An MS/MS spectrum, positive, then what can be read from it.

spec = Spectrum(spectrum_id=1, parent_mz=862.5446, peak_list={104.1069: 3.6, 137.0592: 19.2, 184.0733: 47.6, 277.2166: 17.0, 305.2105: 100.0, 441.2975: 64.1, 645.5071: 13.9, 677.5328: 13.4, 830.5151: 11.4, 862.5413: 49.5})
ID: Precursor loses CH4O to 830.5151. Small ions: 137.0592 C8H9O2+. tR 1162 s.

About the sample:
Organism: Orbicella faveolata
Acquired on: impact II
Preparation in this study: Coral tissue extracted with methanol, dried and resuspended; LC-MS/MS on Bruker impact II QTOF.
Treatment: amoxicillin
Health: SCTLD present
Setting: Sand
Time: Fall
Material: coral tissue extract
Data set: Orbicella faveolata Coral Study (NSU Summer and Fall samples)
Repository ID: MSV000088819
